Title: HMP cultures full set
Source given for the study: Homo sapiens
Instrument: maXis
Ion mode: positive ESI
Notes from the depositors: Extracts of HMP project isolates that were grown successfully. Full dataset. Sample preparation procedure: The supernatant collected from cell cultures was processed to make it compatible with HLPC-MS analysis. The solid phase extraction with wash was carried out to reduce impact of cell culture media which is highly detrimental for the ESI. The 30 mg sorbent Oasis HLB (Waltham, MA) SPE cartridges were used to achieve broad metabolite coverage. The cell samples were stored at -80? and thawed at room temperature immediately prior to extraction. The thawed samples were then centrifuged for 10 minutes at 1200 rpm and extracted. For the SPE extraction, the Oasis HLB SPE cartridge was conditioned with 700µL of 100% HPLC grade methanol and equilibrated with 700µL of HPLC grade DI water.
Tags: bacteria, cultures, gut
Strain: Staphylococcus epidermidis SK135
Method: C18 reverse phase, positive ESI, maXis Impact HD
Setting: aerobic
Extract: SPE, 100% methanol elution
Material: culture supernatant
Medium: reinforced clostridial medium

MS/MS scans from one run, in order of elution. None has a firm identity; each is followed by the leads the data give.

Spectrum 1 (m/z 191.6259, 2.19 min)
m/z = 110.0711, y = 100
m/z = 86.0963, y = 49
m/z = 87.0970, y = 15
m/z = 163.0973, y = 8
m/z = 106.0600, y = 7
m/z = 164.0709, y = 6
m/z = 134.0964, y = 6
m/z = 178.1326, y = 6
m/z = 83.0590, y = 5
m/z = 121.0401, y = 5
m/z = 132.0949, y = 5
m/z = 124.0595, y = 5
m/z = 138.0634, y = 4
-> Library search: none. No confident formula.

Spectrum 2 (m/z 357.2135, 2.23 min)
m/z = 86.0960, y = 100, ann = C5H12N+
m/z = 129.1014, y = 79
m/z = 226.1190, y = 66
m/z = 148.0603, y = 66, ann = C5H10NO4+
m/z = 84.0806, y = 50, ann = C5H10N+
m/z = 84.0440, y = 41, ann = C4H6NO+
m/z = 339.2022, y = 24, ann = C16H27N4O4+ (loss of H2O)
m/z = 102.0546, y = 22, ann = C4H8NO2+
m/z = 261.1454, y = 18
m/z = 130.0482, y = 18
m/z = 213.1497, y = 17, ann = C15H19N+•
m/z = 115.0857, y = 17, ann = C5H11N2O+
m/z = 228.1703, y = 15, ann = C11H22N3O2+
m/z = 198.1239, y = 12, ann = C9H16N3O2+
m/z = 342.2460, y = 12
m/z = 227.1414, y = 10, ann = C14H17N3+•
m/z = 183.1500, y = 9
m/z = 325.2243, y = 9
-> Likely formula C16H28N4O5 ([M+H]+, ion C16H29N4O5+).

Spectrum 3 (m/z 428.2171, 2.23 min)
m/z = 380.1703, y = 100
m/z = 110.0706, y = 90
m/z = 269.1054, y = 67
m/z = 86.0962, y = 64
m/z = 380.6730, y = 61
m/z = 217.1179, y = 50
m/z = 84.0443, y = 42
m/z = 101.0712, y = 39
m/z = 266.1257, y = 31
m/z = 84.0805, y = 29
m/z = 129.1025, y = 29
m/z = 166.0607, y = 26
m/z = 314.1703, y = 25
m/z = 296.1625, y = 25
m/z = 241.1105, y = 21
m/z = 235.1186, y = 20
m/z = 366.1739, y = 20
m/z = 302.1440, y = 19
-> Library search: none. Tentative formulas, best first: C23H30N3O5+, score 0.35. Small ions: 101.0712 C4H9N2O+, 86.0962 C5H12N+, 84.0805 C5H10N+, 84.0443 C4H6NO+. Possible markers: 86.0962 (leucine or isoleucine immonium), 84.0805 (lysine or pipecolate immonium), 84.0443 (glutamate or glutamine fragment).

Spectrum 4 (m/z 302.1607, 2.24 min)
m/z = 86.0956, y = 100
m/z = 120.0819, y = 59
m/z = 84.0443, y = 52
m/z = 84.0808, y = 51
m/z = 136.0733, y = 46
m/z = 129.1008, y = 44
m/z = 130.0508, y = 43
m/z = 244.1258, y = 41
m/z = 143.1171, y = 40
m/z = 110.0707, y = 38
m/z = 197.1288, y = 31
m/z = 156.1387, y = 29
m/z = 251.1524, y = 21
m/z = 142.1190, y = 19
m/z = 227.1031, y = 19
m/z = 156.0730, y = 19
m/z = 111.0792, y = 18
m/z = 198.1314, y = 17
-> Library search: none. No confident formula. Small ions: 156.1387 C9H18NO+, 86.0956 C5H12N+, 84.0808 C5H10N+, 84.0443 C4H6NO+. Possible markers: 86.0956 (leucine or isoleucine immonium), 84.0808 (lysine or pipecolate immonium), 84.0443 (glutamate or glutamine fragment).

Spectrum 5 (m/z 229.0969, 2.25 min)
m/z = 183.0916, y = 100, ann = C12H11N2+ (loss of CH2O2)
m/z = 229.0969, y = 80, ann = C13H13N2O2+ precursor
m/z = 115.0529, y = 12, ann = C9H7+
m/z = 184.0953, y = 7
m/z = 168.0705, y = 6
m/z = 142.0647, y = 5, ann = C10H8N+ (loss of C3H5NO2)
m/z = 182.0860, y = 2
m/z = 86.0958, y = 2
m/z = 130.0657, y = 2
m/z = 188.0678, y = 2
-> Likely CC1=NC(C(=O)O)Cc2c1[nH]c1ccccc21 (C13H12N2O2, [M+H]+).
Ranked candidates for C13H12N2O2 [M+H]+: CC1=NC(C(=O)O)Cc2c1[nH]c1ccccc21: 72%; not listed: 28%

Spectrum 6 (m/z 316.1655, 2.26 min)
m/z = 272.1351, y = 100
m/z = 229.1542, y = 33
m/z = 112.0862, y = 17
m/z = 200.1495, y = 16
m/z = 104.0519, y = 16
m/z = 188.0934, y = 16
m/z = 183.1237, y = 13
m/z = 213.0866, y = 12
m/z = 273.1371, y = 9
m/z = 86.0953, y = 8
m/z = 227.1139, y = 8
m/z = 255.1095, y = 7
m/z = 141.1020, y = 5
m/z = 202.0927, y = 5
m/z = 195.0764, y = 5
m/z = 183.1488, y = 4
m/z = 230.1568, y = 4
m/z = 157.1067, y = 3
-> Best ion formula, uncertain: C17H22N3O3+. This ion alone may not settle the call.

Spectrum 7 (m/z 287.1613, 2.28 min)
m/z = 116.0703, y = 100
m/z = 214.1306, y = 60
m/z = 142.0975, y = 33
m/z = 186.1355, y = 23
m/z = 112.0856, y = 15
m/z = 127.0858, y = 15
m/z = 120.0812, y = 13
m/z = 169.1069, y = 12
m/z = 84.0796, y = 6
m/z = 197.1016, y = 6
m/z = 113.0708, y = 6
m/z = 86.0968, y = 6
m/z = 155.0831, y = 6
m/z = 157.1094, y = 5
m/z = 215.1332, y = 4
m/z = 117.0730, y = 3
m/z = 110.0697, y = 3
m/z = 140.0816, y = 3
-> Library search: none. No confident formula. Small ions: 116.0703 C5H10NO2+, 113.0708 C5H9N2O+, 86.0968 C5H12N+, 84.0796 C5H10N+.

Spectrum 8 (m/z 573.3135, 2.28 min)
m/z = 573.3140, y = 100, ann = C27H41N8O6+ precursor
m/z = 155.0805, y = 13, ann = C7H11N2O2+
m/z = 169.1074, y = 12, ann = C7H13N4O+
m/z = 127.0860, y = 11, ann = C6H11N2O+
m/z = 120.0809, y = 10
m/z = 171.0768, y = 10, ann = C7H11N2O3+
m/z = 86.0961, y = 10, ann = C5H12N+
m/z = 217.1320, y = 8, ann = C13H17N2O+
m/z = 197.1025, y = 7
m/z = 129.1001, y = 7
m/z = 428.2149, y = 6
m/z = 86.0594, y = 6, ann = C4H8NO+
m/z = 157.1069, y = 5, ann = C6H13N4O+
m/z = 413.2303, y = 4
m/z = 331.1623, y = 4
m/z = 245.1263, y = 4
m/z = 556.2883, y = 4, ann = C27H38N7O6+ (loss of NH3)
m/z = 143.0806, y = 4, ann = C6H11N2O2+
-> Likely formula C27H40N8O6 ([M+H]+, ion C27H41N8O6+). Likely class: Polypeptides. A better scan would help confirm this.

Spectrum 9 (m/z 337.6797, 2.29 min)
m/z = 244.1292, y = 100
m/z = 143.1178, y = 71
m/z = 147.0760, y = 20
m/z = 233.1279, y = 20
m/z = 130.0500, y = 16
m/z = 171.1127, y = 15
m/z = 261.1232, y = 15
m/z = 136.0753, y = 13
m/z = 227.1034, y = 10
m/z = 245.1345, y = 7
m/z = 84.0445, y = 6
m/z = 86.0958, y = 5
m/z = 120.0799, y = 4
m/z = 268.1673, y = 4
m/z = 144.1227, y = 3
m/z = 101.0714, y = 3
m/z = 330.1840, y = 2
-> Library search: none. No confident formula. Small ions: 130.0500 C5H8NO3+, 84.0445 C4H6NO+.

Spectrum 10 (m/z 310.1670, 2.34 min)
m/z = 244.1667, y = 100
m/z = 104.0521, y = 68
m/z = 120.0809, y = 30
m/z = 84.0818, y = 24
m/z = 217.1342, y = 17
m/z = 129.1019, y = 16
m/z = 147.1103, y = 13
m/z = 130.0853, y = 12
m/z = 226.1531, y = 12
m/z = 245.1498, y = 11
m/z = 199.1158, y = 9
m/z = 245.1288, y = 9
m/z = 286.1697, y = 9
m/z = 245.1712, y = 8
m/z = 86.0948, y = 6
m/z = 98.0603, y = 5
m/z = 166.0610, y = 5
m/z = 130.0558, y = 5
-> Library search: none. No confident formula. Small ions: 98.0603 C5H8NO+.

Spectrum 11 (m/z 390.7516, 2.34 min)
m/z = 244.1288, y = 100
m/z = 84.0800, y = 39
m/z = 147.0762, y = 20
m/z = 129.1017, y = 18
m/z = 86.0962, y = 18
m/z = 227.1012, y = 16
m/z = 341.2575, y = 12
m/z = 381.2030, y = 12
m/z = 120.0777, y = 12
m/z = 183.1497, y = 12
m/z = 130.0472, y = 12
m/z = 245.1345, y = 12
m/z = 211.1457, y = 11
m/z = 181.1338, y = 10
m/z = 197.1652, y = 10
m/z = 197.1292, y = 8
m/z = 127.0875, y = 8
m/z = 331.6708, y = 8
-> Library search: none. No confident formula. Small ions: 86.0962 C5H12N+, 84.0800 C5H10N+. Possible markers: 86.0962 (leucine or isoleucine immonium), 84.0800 (lysine or pipecolate immonium).

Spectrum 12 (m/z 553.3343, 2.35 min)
m/z = 244.1292, y = 100, ann = C10H18N3O4+
m/z = 553.3347, y = 70, ann = C26H45N6O7+ precursor
m/z = 245.1149, y = 25
m/z = 147.0763, y = 18, ann = C5H11N2O3+
m/z = 211.1442, y = 13, ann = C11H19N2O2+
m/z = 183.1490, y = 12, ann = C10H19N2O+
m/z = 120.0805, y = 9
m/z = 343.1969, y = 9, ann = C15H27N4O5+
m/z = 86.0964, y = 8, ann = C5H12N+
m/z = 130.0496, y = 7, ann = C5H8NO3+
m/z = 310.2128, y = 7
m/z = 136.0755, y = 6, ann = C8H10NO+
m/z = 227.1023, y = 5
m/z = 169.1328, y = 4, ann = C9H17N2O+
m/z = 197.1290, y = 3
m/z = 440.2497, y = 3
m/z = 246.1146, y = 3
m/z = 98.0587, y = 2
-> [M+H]+ of C26H44N6O7; a weak lead is CC(C)CC(N)C(=O)N1CCCC1C(=O)NC(C(=O)N1CCCC1C(=O)NC(CCC(N)=O)C(=O)O)C(C)C or something close to it.
Ranked candidates for C26H44N6O7 [M+H]+: CC(C)CC(N)C(=O)N1CCCC1C(=O)NC(C(=O)N1CCCC1C(=O)NC(CCC(N)=O)C(=O)O)C(C)C: 58%; CCC(C)C(N)C(=O)N1CCCC1C(=O)NC(C(=O)N1CCCC1C(=O)NC(CCC(N)=O)C(=O)O)C(C)C (in silico): 5%; not listed: 37%

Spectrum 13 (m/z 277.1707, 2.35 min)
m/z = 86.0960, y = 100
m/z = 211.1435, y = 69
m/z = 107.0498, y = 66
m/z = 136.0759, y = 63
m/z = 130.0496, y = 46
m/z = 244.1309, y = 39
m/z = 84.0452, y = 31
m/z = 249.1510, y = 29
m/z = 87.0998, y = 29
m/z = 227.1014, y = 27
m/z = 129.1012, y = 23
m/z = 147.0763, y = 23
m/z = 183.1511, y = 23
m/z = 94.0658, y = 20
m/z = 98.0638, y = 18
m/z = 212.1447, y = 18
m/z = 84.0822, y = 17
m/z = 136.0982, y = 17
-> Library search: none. No confident formula. Small ions: 94.0658 C6H8N+, 86.0960 C5H12N+, 84.0452 C4H6NO+. Possible markers: 86.0960 (leucine or isoleucine immonium), 84.0452 (glutamate or glutamine fragment).

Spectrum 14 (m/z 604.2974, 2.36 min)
m/z = 604.2969, y = 100, ann = C29H42N5O9+ precursor
m/z = 489.2327, y = 42, ann = C24H33N4O7+
m/z = 136.0755, y = 30, ann = C8H10NO+
m/z = 169.1328, y = 29, ann = C9H17N2O+
m/z = 197.1280, y = 20, ann = C10H17N2O2+
m/z = 233.1278, y = 17, ann = C13H17N2O2+
m/z = 441.2336, y = 16
m/z = 227.1022, y = 16, ann = C10H15N2O4+
m/z = 261.1235, y = 15, ann = C14H17N2O3+
m/z = 360.1922, y = 13
m/z = 116.0705, y = 12, ann = C5H10NO2+
m/z = 490.2401, y = 12
m/z = 326.1690, y = 10, ann = C15H24N3O5+
m/z = 229.1179, y = 8, ann = C10H17N2O4+
m/z = 86.0962, y = 7, ann = C5H12N+
m/z = 129.1014, y = 5
m/z = 137.0784, y = 4
m/z = 245.1120, y = 4, ann = C10H17N2O5+
-> [M+H]+ of C29H41N5O9; probably beta-casochemotide-1, CC(C)C(NC(=O)C1CCCN1C(=O)C(N)Cc1ccc(O)cc1)C(=O)NC(CCC(=O)O)C(=O)N1CCCC1C(=O)O or a near isomer. Likely class: Polypeptides.
Ranked candidates for C29H41N5O9 [M+H]+: beta-casochemotide-1, CC(C)C(NC(=O)C1CCCN1C(=O)C(N)Cc1ccc(O)cc1)C(=O)NC(CCC(=O)O)C(=O)N1CCCC1C(=O)O: 76%; not listed: 24%

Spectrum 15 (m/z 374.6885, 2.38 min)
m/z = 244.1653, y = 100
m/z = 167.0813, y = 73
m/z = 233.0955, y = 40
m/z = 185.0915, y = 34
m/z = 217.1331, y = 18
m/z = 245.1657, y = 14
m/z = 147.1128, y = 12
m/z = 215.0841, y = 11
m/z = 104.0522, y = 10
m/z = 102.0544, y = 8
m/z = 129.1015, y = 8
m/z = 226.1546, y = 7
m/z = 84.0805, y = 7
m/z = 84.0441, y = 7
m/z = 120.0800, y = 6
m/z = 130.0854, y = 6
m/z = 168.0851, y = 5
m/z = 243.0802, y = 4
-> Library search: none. No confident formula. Small ions: 102.0544 C4H8NO2+, 84.0805 C5H10N+, 84.0441 C4H6NO+.
